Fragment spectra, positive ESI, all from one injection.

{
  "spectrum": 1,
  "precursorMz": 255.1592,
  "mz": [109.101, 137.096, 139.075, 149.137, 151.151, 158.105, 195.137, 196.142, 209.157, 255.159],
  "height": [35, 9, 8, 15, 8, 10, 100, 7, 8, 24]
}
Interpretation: Ion formula probably C14H23O4+. (p = 0.77). RT = 3.4 min.
Peak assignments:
255.159 precursor
195.137 C12H19O2+ (loss of C2H4O2)
139.075 C8H11O2+
109.101 C8H13+

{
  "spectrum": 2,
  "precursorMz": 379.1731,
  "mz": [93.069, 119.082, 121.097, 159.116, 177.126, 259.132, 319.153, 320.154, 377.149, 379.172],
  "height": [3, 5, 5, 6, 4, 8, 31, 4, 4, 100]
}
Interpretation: C18H28NaO7+; most likely C18H28O7 as [M+Na]+. No structure assigned. This scan alone may not settle the call. (p = 0.74). RT = 3.4 min.
Peak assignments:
379.172 precursor
319.153 C18H23O5+ (loss of H5NaO2)
259.132 C16H19O3+
177.126 C12H17O+
159.116 C12H15+
93.069 C7H9+

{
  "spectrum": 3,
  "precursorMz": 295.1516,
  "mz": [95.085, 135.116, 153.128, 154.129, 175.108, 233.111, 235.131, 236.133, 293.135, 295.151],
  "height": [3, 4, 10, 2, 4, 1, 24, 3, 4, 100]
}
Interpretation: Ion formula C14H24NaO5+; adduct and structure open. This scan alone may not settle the call. (p = 0.94). RT = 3.3 min.
Peak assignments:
295.151 precursor
235.131 C14H19O3+ (loss of H5NaO2)
175.108 C10H16NaO+
135.116 C10H15+
95.085 C7H11+
Candidates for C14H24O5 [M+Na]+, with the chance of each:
CC(=O)OC1CC(C(C)(C)O)C(OC(C)=O)CC1C: 0.15
none of these: 0.85

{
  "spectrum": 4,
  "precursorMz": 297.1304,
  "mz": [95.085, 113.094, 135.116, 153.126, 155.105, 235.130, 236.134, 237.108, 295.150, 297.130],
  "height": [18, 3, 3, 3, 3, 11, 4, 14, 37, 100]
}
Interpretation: C13H22NaO6+; most likely C13H22O6 as [M+Na]+. No structure assigned. RT = 3.3 min

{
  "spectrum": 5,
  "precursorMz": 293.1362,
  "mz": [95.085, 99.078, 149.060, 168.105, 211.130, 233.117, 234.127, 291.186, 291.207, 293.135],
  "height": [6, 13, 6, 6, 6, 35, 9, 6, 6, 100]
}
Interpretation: Ion formula probably C14H22NaO5+. This scan alone may not settle the call. RT = 3.2 min

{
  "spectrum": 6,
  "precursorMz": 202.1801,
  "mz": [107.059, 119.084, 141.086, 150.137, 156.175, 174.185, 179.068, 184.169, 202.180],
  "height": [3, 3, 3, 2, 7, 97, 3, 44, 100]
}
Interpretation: C11H24NO2+; most likely C11H23NO2 as [M+H]+. No structure assigned. This scan alone may not settle the call. (p = 0.88). RT = 3.3 min.
Peak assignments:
202.180 precursor
184.169 C11H22NO+ (loss of H2O)
174.185 C10H24NO+ (loss of CO)

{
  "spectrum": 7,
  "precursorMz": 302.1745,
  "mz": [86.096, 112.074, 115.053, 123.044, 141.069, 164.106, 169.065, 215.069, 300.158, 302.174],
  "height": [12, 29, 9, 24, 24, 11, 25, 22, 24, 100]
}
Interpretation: C18H24NO3+; most likely C18H23NO3 as [M+H]+. No structure assigned. (p = 0.96). RT = 3.3 min.
Peak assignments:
302.174 precursor
215.069 C13H11O3+ (loss of C5H13N)
169.065 C12H9O+
164.106 C10H14NO+
141.069 C11H9+
123.044 C7H7O2+
115.053 C9H7+
86.096 C5H12N+
Candidates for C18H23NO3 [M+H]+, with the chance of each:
O=C(C=CC=CCCc1ccc(O)c(O)c1)N1CCCCC1 (in silico): 0.13
none of these: 0.87

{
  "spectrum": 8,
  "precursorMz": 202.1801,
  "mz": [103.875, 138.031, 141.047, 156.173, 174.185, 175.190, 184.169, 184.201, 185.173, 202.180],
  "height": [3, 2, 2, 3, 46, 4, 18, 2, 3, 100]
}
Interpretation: Ion formula C11H24NO2+; adduct and structure open. This scan alone may not settle the call. RT = 3.3 min

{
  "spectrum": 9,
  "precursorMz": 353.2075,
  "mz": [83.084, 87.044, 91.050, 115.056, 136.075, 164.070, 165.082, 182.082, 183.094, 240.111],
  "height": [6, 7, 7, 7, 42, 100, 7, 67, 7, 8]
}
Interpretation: Ion formula probably C18H29N2O5+. This scan alone may not settle the call. (p = 0.67). RT = 2.9 min.
Peak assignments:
182.082 C12H10N2+•
164.070 C9H10NO2+
136.075 C8H10NO+
91.050 C2H7N2O2+
87.044 C4H7O2+

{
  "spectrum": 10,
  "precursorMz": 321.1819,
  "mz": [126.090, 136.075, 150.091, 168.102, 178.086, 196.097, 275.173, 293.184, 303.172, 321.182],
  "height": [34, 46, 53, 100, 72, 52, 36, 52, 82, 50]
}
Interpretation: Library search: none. No formula scored well. Fragments with one fitting formula: 136.075 C8H10NO+. Commonly read as 136.075 (tyrosine immonium), though other structures fit. RT = 2.9 min

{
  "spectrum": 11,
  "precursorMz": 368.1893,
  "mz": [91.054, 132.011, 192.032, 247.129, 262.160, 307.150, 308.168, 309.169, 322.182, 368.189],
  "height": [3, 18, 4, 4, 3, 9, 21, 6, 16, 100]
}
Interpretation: C19H30NO4S+; most likely C19H29NO4S as [M+H]+. No structure assigned. This scan alone may not settle the call. (p = 0.82). RT = 3.3 min.
Peak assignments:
368.189 precursor
322.182 C18H28NO2S+ (loss of CH2O2)
262.160 C16H24NS+
192.032 C6H10NO4S+
132.011 C4H6NO2S+
91.054 C7H7+

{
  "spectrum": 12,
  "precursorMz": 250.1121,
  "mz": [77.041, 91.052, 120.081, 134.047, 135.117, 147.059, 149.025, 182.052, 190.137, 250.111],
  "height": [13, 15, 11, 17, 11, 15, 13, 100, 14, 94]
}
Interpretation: Ion formula C11H16N5S+; adduct and structure open. This scan alone may not settle the call. RT = 3.2 min

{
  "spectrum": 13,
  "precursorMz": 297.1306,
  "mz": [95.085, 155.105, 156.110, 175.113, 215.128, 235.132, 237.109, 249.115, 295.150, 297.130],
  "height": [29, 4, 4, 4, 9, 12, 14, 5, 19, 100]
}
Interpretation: Ion formula probably C13H22NaO6+. RT = 3.2 min

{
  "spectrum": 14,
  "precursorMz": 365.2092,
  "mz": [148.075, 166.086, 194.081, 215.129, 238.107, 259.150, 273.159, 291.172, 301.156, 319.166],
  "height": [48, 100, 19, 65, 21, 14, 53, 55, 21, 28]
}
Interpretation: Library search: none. No formula scored well. Losses from the precursor: C2H6O to 319.166. RT = 2.9 min

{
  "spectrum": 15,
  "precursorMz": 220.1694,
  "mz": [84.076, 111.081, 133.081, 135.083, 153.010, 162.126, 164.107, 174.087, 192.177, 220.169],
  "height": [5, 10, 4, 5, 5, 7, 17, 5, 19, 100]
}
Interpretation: Ion formula probably C14H22NO+. RT = 3.4 min

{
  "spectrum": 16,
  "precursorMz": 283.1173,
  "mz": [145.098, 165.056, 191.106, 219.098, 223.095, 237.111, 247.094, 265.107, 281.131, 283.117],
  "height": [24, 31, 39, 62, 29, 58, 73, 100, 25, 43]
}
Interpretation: Ion formula C14H19O6+; adduct and structure open. RT = 3.1 min

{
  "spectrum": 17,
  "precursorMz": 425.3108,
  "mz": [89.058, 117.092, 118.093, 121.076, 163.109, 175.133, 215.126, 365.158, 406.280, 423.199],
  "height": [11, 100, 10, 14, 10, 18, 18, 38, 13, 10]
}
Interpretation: Ion formula probably C21H45O8+. RT = 3.1 min

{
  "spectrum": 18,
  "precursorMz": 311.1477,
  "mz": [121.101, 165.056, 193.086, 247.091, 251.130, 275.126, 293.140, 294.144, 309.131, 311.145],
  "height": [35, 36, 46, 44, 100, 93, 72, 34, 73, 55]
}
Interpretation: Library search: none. No formula scored well. Losses from the precursor: 2 H2O to 275.126. Fragments with one fitting formula: 121.101 C9H13+. RT = 3.1 min

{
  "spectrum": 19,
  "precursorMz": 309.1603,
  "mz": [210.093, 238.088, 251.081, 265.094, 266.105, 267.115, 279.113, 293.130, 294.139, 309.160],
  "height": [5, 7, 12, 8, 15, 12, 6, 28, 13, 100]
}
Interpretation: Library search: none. No formula scored well. RT = 2.9 min

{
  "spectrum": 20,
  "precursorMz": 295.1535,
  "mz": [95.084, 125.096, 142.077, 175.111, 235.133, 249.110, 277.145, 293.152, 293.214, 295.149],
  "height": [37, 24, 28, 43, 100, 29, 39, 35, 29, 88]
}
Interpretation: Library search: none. No formula scored well. Losses from the precursor: C2H6O to 249.110. RT = 3.2 min

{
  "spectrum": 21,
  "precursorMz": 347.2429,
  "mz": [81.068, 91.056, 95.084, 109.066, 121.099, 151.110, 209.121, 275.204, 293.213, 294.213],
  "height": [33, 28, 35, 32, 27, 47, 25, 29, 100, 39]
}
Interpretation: Ion formula C18H35O6+; adduct and structure open. This scan alone may not settle the call. Some main peaks are unassigned, so the spectrum may be mixed. RT = 3.1 min

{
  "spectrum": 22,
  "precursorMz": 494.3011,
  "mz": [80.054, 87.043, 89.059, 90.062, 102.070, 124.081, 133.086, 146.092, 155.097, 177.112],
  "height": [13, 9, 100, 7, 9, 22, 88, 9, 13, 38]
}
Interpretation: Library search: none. No formula scored well. Fragments with one fitting formula: 133.086 C6H13O3+, 89.059 C4H9O2+, 87.043 C4H7O2+. Commonly read as 133.086 (polyethylene glycol unit), 89.059 (polyethylene glycol unit), though other structures fit. RT = 2.8 min

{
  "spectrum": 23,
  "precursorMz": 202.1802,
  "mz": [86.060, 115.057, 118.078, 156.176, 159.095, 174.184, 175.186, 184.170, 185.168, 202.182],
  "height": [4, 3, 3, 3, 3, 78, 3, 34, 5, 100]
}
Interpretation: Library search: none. No formula scored well. Losses from the precursor: CO to 174.184. Fragments with one fitting formula: 174.184 C10H24NO+. RT = 3.3 min

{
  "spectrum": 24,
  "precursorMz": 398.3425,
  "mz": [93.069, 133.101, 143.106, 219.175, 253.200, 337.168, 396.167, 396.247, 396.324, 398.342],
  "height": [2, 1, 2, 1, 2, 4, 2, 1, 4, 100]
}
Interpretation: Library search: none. No formula scored well. Fragments with one fitting formula: 143.106 C8H15O2+, 93.069 C7H9+. RT = 3.3 min

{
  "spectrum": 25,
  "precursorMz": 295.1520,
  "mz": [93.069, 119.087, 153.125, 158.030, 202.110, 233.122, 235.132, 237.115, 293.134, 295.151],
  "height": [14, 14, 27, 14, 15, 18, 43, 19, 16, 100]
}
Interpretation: Ion formula C14H24NaO5+; adduct and structure open. This scan alone may not settle the call. RT = 3.3 min

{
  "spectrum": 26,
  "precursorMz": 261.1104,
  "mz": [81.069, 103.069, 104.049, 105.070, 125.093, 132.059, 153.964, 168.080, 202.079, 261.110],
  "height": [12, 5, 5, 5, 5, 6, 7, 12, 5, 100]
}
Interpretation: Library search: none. No formula scored well. Fragments with one fitting formula: 168.080 C12H10N+, 104.049 C7H6N+. RT = 3.2 min

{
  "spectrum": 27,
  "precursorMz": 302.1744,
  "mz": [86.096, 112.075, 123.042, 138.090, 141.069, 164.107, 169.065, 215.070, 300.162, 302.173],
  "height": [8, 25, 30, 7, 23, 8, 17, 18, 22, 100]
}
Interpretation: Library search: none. No formula scored well. Fragments with one fitting formula: 141.069 C11H9+, 112.075 C6H10NO+, 86.096 C5H12N+. Commonly read as 86.096 (leucine or isoleucine immonium), though other structures fit. RT = 3.2 min

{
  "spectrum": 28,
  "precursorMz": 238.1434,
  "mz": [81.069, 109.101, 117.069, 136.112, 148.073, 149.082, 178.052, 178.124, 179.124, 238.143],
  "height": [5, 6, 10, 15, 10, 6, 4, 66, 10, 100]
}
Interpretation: Ion formula probably C13H20NO3+. RT = 3.4 min

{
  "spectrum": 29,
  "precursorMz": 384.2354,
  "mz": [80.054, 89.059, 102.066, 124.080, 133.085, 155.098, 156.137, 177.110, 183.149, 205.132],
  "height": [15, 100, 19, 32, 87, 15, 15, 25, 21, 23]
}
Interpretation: C18H35NNaO6+; most likely C18H35NO6 as [M+Na]+. No structure assigned. Another ion of the same compound would help confirm this. (p = 0.70). RT = 2.7 min.
Peak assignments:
156.137 C9H18NO+
133.085 C6H13O3+
89.059 C4H9O2+

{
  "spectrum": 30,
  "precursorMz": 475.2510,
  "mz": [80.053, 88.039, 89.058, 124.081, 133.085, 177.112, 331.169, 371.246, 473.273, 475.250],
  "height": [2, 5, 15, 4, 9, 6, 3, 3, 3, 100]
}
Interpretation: Ion formula probably C21H40NaO10+. Another ion of the same compound would help confirm this. RT = 3.0 min

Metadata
Species: Homo sapiens
Mass spectrometer: maXis
Run details: method: maXis QTOF LC-MS
Dataset: American Gut Project - Subset of High vs Low Plant Eaters - MZmine Processing for FBMN
Keywords: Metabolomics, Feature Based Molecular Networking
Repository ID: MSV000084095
